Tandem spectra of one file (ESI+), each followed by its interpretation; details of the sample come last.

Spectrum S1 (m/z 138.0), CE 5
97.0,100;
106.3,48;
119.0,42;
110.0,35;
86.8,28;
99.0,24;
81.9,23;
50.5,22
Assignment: Reads as inorganic or metal-containing ion. A better scan would help confirm this. Retention time: 0.1 min.

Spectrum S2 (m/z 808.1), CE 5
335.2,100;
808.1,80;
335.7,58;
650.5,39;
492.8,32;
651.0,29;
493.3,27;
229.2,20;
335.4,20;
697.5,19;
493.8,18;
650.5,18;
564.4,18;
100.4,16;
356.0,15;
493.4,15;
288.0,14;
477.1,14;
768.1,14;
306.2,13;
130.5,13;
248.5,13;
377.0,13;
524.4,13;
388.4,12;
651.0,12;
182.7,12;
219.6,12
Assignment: Reads as multiply charged ion. This ion alone may not settle the call. The spectrum may be mixed. Retention time: 9.3 min.

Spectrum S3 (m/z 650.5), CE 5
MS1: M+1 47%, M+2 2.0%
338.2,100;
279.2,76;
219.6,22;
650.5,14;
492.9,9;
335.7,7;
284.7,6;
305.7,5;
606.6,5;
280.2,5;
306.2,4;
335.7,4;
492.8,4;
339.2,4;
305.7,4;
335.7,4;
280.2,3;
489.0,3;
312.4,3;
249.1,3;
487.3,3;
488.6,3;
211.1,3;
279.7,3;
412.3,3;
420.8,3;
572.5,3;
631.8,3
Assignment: Reads as multiply charged ion. This ion alone may not settle the call. Retention time: 9.3 min.

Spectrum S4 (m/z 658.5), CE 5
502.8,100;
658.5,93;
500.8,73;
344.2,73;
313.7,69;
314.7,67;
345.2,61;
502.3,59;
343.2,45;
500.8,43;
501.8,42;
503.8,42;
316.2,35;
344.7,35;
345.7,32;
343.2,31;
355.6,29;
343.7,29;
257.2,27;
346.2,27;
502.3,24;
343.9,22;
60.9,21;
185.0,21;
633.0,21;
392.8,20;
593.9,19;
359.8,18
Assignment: Reads as multiply charged ion. This ion alone may not settle the call. The spectrum may be mixed. Retention time: 9.3 min.

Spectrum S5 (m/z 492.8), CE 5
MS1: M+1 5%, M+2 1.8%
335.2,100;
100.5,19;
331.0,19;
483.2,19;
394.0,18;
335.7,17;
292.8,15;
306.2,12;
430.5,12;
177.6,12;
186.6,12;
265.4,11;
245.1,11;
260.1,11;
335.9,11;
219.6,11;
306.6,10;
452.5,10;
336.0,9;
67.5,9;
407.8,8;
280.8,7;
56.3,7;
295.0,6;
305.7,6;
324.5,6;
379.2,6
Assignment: Reads as multiply charged ion. This ion alone may not settle the call. Retention time: 9.3 min.

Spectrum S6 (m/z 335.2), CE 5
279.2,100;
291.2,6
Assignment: Reads as multiply charged ion. This ion alone may not settle the call. The spectrum may be mixed. Retention time: 9.4 min.

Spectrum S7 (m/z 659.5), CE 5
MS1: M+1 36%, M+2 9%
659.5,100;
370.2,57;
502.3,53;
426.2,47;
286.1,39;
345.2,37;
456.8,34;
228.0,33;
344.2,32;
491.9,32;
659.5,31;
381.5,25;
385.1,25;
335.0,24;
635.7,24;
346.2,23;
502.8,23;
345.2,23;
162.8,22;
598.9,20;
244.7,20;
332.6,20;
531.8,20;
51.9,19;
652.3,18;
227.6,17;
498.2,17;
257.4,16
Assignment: Reads as multiply charged ion. This ion alone may not settle the call. Retention time: 9.4 min.

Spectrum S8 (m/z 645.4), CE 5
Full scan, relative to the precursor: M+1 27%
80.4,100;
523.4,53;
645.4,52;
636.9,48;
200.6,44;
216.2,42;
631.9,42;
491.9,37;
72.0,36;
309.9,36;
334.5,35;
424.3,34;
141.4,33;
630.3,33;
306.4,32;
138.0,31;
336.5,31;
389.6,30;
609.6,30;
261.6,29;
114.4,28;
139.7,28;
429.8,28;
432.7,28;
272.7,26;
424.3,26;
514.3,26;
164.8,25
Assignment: Reads as multiply charged ion. This ion alone may not settle the call. Retention time: 10.6 min.

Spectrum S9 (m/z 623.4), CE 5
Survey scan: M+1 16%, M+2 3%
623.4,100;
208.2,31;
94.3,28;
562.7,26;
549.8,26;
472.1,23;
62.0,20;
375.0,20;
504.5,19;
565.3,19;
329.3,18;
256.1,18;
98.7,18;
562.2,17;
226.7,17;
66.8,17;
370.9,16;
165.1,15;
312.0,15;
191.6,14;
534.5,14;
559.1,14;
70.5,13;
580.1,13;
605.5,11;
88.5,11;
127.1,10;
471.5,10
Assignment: Reads as multiply charged ion. This ion alone may not settle the call. Retention time: 10.6 min.

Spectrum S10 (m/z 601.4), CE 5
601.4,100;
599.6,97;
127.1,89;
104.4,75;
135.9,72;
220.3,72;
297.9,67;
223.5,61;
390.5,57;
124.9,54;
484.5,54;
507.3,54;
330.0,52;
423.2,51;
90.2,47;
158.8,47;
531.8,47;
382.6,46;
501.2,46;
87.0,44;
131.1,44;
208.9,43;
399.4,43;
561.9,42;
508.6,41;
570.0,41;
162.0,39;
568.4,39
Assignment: Reads as multiply charged ion. This ion alone may not settle the call. The spectrum may be mixed. Retention time: 10.6 min.

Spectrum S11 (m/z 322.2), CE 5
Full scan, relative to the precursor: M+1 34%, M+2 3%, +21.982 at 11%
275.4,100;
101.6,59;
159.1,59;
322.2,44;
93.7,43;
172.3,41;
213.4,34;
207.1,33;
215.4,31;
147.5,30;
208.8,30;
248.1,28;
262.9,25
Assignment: Ion formula probably C14H28NO7+. The call may need more than this one scan. Retention time: 11.3 min.

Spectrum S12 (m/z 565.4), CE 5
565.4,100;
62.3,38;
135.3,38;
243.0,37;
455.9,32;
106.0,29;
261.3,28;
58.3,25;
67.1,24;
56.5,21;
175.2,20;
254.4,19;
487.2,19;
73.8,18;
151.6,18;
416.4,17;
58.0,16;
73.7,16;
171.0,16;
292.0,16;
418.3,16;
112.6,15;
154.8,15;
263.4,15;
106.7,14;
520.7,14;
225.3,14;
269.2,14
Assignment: Reads as multiply charged ion. This ion alone may not settle the call. The spectrum may be mixed. Retention time: 11.7 min.

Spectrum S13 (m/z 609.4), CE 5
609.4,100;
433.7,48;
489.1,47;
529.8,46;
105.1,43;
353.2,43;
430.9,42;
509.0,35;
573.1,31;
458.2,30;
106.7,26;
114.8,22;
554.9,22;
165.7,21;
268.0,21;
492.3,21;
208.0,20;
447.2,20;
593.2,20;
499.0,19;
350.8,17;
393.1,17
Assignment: Reads as multiply charged ion. This ion alone may not settle the call. The spectrum may be mixed. Retention time: 11.7 min.

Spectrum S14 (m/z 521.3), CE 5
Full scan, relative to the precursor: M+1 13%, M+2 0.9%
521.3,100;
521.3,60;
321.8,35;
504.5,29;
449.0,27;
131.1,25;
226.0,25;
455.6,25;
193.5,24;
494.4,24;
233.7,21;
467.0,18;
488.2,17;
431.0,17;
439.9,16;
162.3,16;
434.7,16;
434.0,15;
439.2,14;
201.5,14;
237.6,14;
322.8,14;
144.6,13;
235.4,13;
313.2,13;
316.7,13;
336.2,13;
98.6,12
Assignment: Reads as multiply charged ion. This ion alone may not settle the call. Retention time: 11.7 min.

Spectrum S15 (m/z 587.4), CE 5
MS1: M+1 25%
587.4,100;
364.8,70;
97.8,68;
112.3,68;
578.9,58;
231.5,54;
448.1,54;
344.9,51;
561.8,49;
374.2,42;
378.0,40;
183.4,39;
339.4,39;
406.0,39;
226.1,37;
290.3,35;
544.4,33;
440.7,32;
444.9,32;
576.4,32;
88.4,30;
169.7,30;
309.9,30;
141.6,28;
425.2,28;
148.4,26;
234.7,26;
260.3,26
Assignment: Reads as multiply charged ion. This ion alone may not settle the call. Retention time: 11.7 min.

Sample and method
MS platform: Waters SYNAPT G2-S
